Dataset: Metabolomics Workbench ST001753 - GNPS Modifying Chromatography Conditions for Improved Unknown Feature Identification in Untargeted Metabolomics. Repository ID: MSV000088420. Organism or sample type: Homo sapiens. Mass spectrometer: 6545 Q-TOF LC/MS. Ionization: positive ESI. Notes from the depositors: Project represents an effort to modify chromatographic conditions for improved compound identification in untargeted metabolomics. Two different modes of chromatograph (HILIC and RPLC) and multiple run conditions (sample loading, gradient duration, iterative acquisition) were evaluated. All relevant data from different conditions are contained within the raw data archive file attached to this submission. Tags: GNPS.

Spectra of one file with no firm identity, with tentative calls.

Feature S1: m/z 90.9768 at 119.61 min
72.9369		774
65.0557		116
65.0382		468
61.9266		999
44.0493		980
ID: No annotation.

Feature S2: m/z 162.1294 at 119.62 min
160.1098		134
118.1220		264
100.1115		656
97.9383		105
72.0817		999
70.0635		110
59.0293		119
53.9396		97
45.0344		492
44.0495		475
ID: Low-mass fragments fit 100.1115 C6H14N+, 44.0495 C2H6N+.

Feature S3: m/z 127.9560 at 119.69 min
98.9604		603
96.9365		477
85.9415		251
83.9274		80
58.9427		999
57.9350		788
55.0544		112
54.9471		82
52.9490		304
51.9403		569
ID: Reads as inorganic or metal-containing ion. (p = 0.80)

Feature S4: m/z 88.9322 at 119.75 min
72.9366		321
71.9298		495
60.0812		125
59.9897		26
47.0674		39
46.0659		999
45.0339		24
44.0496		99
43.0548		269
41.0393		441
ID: Probably not a sample metabolite as such: iron adduct ion, FeHO2+. (p = 0.97)

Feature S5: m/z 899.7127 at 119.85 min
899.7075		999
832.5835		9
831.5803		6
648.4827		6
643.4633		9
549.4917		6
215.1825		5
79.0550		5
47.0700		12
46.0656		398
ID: The ion is C57H96NaO6+. This ion alone may not settle the call.

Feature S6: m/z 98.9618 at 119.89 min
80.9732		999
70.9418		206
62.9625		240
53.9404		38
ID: Reads as inorganic or metal-containing ion. (p = 0.80)

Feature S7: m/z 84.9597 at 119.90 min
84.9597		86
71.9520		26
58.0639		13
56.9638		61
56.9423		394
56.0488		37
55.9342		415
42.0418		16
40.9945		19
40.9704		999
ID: Reads as inorganic or metal-containing ion. (p = 0.80)

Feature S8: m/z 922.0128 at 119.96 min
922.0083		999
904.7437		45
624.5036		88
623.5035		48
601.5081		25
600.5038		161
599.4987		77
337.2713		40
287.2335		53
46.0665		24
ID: No annotation.

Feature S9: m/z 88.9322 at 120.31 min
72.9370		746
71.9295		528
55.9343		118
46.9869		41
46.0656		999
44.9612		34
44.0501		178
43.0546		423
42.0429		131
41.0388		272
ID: Probably not a sample metabolite as such: iron adduct ion, FeHO2+. (p = 0.97)

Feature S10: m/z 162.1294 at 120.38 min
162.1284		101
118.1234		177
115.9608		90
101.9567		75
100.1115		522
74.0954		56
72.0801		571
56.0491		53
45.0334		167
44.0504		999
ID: Low-mass fragments fit 100.1115 C6H14N+, 74.0954 C4H12N+, 72.0801 C4H10N+, 44.0504 C2H6N+.

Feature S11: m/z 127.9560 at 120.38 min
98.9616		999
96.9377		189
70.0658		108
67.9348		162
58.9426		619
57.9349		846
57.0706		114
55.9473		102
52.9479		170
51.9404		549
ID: Reads as inorganic or metal-containing ion. (p = 0.80)

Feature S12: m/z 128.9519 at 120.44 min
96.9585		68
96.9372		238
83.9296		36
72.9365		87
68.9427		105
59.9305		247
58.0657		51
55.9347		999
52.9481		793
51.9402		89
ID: Reads as inorganic or metal-containing ion. (p = 0.80)

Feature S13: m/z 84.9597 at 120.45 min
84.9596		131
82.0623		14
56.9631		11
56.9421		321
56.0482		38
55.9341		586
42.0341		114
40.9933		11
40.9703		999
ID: Reads as inorganic or metal-containing ion. (p = 0.80)

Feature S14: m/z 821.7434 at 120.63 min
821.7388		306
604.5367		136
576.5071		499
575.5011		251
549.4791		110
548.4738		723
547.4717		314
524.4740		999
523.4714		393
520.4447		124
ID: The ion is C51H98NO6+. The selected precursor is its M+1 isotope peak.

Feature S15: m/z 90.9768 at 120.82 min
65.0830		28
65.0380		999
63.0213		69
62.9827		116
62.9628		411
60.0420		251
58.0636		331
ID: Mass differences fit CO to 62.9827.

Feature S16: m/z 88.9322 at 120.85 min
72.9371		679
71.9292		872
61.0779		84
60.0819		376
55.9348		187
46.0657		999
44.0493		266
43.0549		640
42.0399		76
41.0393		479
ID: Probably not a sample metabolite as such: iron adduct ion, FeHO2+. (p = 0.97)

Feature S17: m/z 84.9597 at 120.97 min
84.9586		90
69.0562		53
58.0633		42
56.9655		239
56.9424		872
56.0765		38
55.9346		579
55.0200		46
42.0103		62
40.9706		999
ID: Reads as inorganic or metal-containing ion. (p = 0.80)

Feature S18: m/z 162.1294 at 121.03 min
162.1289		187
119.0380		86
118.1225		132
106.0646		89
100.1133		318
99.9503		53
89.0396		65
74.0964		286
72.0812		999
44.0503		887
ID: Low-mass fragments fit 89.0396 C7H5+, 74.0964 C4H12N+, 44.0503 C2H6N+.

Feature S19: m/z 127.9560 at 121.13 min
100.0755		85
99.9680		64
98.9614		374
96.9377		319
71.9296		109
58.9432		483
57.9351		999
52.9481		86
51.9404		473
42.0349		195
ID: Reads as inorganic or metal-containing ion. (p = 0.80)

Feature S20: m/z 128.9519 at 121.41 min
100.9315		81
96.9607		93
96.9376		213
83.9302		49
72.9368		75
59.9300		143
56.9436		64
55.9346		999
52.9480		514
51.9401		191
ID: Reads as inorganic or metal-containing ion. (p = 0.80)

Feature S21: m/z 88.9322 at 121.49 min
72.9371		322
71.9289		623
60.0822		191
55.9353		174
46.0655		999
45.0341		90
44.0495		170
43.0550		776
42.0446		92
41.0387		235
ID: Probably not a sample metabolite as such: iron adduct ion, FeHO2+. (p = 0.97)

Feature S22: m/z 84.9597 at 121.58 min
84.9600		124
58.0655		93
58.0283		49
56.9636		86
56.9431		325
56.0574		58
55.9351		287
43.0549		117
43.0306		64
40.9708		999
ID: Reads as inorganic or metal-containing ion. (p = 0.80)

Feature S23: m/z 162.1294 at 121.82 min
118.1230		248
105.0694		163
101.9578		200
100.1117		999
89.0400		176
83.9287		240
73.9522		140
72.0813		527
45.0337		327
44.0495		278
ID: Low-mass fragments fit 100.1117 C6H14N+, 44.0495 C2H6N+.

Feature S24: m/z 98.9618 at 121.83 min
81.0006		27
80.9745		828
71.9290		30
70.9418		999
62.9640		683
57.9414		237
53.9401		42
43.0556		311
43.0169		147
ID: Reads as inorganic or metal-containing ion. (p = 0.80)

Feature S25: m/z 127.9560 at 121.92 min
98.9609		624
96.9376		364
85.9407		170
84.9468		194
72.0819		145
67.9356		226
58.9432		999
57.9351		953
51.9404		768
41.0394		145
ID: Reads as inorganic or metal-containing ion. (p = 0.80)

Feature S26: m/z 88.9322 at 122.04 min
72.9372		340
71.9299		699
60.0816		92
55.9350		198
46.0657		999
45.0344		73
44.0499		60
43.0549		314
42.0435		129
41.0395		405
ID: Probably not a sample metabolite as such: iron adduct ion, FeHO2+. (p = 0.97)

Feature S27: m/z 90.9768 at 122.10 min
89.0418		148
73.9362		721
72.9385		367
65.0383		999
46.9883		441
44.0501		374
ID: No annotation.

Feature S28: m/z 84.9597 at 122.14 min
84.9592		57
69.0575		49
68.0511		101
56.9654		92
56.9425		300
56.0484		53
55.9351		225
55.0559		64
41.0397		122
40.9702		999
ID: Reads as inorganic or metal-containing ion. (p = 0.80)

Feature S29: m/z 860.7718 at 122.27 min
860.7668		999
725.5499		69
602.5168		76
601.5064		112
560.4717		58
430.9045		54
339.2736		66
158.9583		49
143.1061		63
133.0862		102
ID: Ion formula probably C54H102NO6+. A better scan would help confirm this.

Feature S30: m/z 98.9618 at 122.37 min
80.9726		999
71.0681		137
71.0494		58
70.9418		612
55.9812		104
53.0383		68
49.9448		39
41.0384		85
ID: Reads as inorganic or metal-containing ion. (p = 0.80)
